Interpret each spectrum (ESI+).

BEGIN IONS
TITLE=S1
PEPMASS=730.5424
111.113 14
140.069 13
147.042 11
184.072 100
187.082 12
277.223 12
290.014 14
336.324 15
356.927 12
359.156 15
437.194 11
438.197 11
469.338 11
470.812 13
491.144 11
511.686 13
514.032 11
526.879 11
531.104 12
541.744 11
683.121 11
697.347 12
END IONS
Tentative composition C40H77NO8P+. This scan alone may not settle the call. Some main peaks are unassigned, so the spectrum may be mixed. Elutes at 383 s.

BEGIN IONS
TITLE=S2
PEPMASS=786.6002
79.053 8 C6H7+
89.055 5
115.957 6
146.979 8
147.124 5
177.103 6
184.072 100
184.101 13
185.075 17
382.889 5
385.203 6
456.311 5 C21H47NO7P+
478.816 6
490.331 5 C25H49NO6P+
512.313 6
605.546 12 C39H73O4+
606.350 5
627.566 6 C42H75O3+
723.501 11
725.549 7 C42H78O7P+
726.570 6
782.562 6
END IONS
Tentative composition C44H85NO8P+. Class: Glycerophospholipids. Confidence 0.74. Elutes at 449 s.

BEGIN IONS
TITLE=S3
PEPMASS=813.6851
93.109 8
120.961 7
149.132 7 C11H17+
165.135 9
168.068 8
184.072 100
185.074 13
204.095 8
207.997 14
266.129 9
267.258 6
296.971 6
306.112 7
333.170 7
350.852 7
352.384 9
362.153 6
552.606 6 C37H78NO+
726.550 8
742.979 6
809.563 6
810.574 9
END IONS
Likely the lipid SM 42:2;O2 (C47H93N2O6P, [M+H]+). Confidence 0.74. Elutes at 472 s.

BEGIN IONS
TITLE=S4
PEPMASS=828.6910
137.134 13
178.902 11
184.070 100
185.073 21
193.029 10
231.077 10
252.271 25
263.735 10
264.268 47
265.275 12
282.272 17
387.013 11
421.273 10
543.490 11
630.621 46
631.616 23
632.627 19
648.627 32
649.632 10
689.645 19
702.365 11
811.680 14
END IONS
Neutral losses: C6H12O6 to 648.627. Formula: undetermined. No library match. Elutes at 492 s.

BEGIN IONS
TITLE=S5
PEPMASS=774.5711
52.078 6
86.099 9
104.109 6
109.100 10 C8H13+
184.072 100
185.075 6
195.005 6 C5H8O6P+
242.285 5 C16H36N+
252.269 6 C17H34N+
264.269 12 C18H34N+
265.267 7
295.289 5
339.283 6
348.207 8
563.568 7
574.546 11
576.561 7
577.523 8
591.581 8
592.566 7 C38H74NO3+
705.646 5
774.571 16
END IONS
Tentative composition C42H81NO9P+. This scan alone may not settle the call. Confidence 0.61. Elutes at 528 s.

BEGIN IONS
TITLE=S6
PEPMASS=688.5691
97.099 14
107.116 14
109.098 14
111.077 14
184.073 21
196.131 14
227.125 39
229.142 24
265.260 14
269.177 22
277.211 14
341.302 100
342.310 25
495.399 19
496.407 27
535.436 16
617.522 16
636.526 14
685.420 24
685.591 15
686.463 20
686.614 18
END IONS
Formula: undetermined. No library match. Elutes at 605 s.

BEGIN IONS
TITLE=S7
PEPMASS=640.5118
95.081 12
101.076 10
105.072 12
125.092 23
133.084 11
187.111 10 C13H15O+
264.263 10
265.322 12
266.219 10
277.213 10
282.281 11
283.276 10
293.211 100 C18H29O3+
293.270 11
293.297 11
294.215 12
295.224 17 C18H31O3+
313.273 60 C19H37O3+
314.279 14
367.252 14
451.289 10
605.482 22
END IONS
Tentative composition C37H70NO7+. Confidence 0.57. Elutes at 641 s.
Candidates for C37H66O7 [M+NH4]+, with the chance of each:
  Squamostatin-D, CCCCCCCCCCC(O)C1CCC(C(O)CCC(O)C2CCC(CCCCCCCCCC3=CC(C)OC3=O)O2)O1, p=0.13
  other, p=0.87

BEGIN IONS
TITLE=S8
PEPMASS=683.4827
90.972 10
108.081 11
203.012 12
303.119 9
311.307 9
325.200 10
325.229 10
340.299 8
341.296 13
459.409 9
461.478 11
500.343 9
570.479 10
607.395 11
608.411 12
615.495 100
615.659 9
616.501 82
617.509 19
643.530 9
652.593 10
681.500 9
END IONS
By mass alone: 108.081 C7H10N+. Formula: undetermined. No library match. Elutes at 651 s.

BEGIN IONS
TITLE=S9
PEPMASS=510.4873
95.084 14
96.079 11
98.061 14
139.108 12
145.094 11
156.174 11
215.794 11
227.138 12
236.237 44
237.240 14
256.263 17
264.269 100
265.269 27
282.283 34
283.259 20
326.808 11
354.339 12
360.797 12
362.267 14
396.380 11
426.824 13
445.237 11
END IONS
Likely the lipid Cer 32:1;O2 (C32H63NO3, [M+H]+). Some main peaks are unassigned, so the spectrum may be mixed. Elutes at 682 s.

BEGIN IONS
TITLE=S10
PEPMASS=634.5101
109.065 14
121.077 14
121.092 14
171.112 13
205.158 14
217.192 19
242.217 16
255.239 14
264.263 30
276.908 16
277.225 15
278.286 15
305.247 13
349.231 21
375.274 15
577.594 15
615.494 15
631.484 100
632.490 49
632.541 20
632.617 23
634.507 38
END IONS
Tentative composition C34H69N2O8+. The selected precursor is its M+1 isotope peak. Elutes at 694 s.

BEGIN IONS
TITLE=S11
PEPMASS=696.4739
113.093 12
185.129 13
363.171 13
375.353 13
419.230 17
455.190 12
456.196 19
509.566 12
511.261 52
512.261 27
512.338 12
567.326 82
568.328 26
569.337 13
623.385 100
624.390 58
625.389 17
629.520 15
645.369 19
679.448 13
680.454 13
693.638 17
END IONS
Neutral losses: NH3 to 679.448. Formula: undetermined. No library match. Elutes at 718 s.

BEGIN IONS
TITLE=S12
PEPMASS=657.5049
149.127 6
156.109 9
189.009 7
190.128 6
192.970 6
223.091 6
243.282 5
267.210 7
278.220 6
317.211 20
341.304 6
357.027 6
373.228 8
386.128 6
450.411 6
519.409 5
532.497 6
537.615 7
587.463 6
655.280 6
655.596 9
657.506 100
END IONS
By mass alone: 149.127 C6H17N2O2+. Formula: undetermined. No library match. Elutes at 743 s.

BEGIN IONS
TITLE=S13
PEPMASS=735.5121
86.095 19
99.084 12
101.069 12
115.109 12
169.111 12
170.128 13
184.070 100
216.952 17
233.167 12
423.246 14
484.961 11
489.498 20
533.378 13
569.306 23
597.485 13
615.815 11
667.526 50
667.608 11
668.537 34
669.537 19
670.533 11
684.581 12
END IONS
By mass alone: 101.069 C4H9N2O+, 86.095 C5H12N+. Possible markers: 86.095 (leucine or isoleucine immonium). Formula: undetermined. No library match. Elutes at 745 s.

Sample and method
Source given for the study: Homo sapiens
Mass spectrometer: maXis
Preparation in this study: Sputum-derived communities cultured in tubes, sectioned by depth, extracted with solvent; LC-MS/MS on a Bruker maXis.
Run details: material: sputum culture section; treatment: tobramycin
Title: 3D WinCF Tubes
